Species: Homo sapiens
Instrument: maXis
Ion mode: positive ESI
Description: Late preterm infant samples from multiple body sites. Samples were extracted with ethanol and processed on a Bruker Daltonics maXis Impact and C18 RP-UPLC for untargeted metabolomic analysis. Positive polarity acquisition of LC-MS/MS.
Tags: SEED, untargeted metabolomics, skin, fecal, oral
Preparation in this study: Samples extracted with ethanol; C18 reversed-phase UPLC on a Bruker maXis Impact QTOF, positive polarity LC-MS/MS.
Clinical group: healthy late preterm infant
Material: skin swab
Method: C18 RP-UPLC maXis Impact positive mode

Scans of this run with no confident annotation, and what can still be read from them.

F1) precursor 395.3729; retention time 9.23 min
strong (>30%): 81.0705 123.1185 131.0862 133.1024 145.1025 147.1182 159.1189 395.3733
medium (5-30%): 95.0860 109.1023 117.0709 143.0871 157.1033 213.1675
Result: By mass alone: 123.1185 C9H15+, 109.1023 C8H13+.

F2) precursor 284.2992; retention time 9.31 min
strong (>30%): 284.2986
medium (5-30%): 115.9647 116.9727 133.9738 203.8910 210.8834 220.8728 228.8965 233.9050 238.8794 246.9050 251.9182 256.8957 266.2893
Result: Likely inorganic or metal-containing ion. This scan alone may not settle the call. Confidence 0.78.

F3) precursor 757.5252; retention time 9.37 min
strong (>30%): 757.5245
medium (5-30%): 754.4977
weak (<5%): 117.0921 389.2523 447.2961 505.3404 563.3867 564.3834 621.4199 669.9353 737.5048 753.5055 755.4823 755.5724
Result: Ion formula probably C42H75N2NaO6P+. This ion alone may not settle the call.

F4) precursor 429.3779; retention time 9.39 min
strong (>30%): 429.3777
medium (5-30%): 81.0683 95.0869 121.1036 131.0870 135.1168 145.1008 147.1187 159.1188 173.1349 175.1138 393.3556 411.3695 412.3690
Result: Likely formula C29H48O2 ([M+H]+, ion C29H49O2+). This scan alone may not settle the call. Confidence 0.80.
Peaks: 81.0683: C6H9+; 95.0869: C7H11+; 131.0870: C10H11+; 135.1168: C10H15+; 145.1008: C11H13+; 147.1187: C11H15+; 159.1188: C12H15+; 173.1349: C13H17+; 175.1138: C12H15O+; 393.3556: C29H45+ (2 H2O lost); 429.3777: C29H49O2+ precursor
Structure candidates for C29H48O2 [M+H]+, most likely first: CCC(CCC(C)C1CCC2C3C(=O)C=C4CC(O)CCC4(C)C3CCC12C)C(C)C, p=25%; CCC(CCC(C)C1CCC2C3C(C=O)=C4CC(O)CCC4(C)C3CCC12C)C(C)C, p=7%; Stigmastane-3,6-dione, CCC(CCC(C)C1CCC2C3CC(=O)C4CC(=O)CCC4(C)C3CCC12C)C(C)C, p=4%; CCC(CCC(C)C1CCC2C3C(=O)C(=O)C4CCCCC4(C)C3CCC12C)C(C)C, p=3%; not listed, p=61%

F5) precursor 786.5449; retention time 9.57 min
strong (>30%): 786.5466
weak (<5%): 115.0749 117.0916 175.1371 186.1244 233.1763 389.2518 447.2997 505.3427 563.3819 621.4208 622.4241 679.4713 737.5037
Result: Probably PC O-36:6, C44H78NO7P, as [M+Na]+. This ion alone may not settle the call. Confidence 0.72.
Peaks: 115.0749: C6H11O2+; 117.0916: C6H13O2+; 186.1244: C11H17NNa+; 233.1763: C12H25O4+; 786.5466: C44H78NNaO7P+ precursor

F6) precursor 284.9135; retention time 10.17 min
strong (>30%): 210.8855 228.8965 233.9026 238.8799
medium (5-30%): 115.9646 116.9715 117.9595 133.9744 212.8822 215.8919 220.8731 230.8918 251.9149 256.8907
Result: Likely inorganic or metal-containing ion. Confidence 0.80.

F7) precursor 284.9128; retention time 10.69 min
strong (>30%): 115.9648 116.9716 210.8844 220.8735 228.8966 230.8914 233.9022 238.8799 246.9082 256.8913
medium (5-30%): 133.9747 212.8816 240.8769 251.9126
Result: Likely inorganic or metal-containing ion. Confidence 0.80.

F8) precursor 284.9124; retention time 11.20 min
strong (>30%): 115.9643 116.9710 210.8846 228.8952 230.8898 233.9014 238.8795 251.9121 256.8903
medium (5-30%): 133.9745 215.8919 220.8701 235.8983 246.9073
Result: Likely inorganic or metal-containing ion. Confidence 0.80.

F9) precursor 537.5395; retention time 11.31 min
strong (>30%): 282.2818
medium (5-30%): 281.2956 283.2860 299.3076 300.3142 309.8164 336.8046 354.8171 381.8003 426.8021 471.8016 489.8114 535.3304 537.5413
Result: [M+H]+ of C34H68N2O2; a weak lead is N-[2-(hexadecanoylamino)ethyl]hexadecanamide, CCCCCCCCCCCCCCCC(=O)NCCNC(=O)CCCCCCCCCCCCCCC or something close to it. Class: Fatty Acyls. Confidence 0.66.
Peaks: 281.2956: C18H37N2+; 282.2818: C18H36NO+; 299.3076: C18H39N2O+; 537.5413: C34H69N2O2+ precursor
Structure candidates for C34H68N2O2 [M+H]+, most likely first: N-[2-(hexadecanoylamino)ethyl]hexadecanamide, CCCCCCCCCCCCCCCC(=O)NCCNC(=O)CCCCCCCCCCCCCCC, p=66%; not listed, p=34%

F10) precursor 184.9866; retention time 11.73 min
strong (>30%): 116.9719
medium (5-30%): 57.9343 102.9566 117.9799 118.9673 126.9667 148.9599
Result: Likely inorganic or metal-containing ion. Confidence 0.80.

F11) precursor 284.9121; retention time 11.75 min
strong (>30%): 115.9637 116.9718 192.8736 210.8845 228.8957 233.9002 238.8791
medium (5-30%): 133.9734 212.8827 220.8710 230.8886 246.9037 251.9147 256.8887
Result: Likely inorganic or metal-containing ion. Confidence 0.80.

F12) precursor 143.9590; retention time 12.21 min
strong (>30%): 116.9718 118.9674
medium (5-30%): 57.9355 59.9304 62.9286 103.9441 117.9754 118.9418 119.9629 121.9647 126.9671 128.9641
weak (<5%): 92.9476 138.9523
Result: Likely inorganic or metal-containing ion. Confidence 0.80.

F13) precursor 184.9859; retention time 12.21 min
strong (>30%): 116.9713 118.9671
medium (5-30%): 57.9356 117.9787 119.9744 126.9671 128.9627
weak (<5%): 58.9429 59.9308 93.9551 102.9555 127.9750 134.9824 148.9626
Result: Likely inorganic or metal-containing ion. Confidence 0.80.

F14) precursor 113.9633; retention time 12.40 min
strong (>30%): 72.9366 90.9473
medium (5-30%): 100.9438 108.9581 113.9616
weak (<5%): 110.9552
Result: Likely inorganic or metal-containing ion. Confidence 0.80.

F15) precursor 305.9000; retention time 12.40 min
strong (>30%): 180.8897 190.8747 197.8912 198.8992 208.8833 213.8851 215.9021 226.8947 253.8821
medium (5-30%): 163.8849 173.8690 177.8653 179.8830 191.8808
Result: Likely inorganic or metal-containing ion. Confidence 0.80.

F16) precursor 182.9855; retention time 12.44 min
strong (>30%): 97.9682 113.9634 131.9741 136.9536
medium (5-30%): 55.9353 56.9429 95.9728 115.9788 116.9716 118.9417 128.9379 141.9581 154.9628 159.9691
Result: Likely inorganic or metal-containing ion. Confidence 0.80.

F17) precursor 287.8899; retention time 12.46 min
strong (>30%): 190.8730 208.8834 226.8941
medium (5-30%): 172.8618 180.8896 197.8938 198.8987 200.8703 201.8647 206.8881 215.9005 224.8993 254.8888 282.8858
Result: Likely inorganic or metal-containing ion. Confidence 0.80.

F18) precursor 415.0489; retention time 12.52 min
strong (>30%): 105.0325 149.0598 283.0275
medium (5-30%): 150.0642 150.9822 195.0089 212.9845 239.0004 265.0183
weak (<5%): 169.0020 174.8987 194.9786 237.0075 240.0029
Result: Candidate ion formulas, none certain: C18H17ClN2NaO4S+, score 0.11.
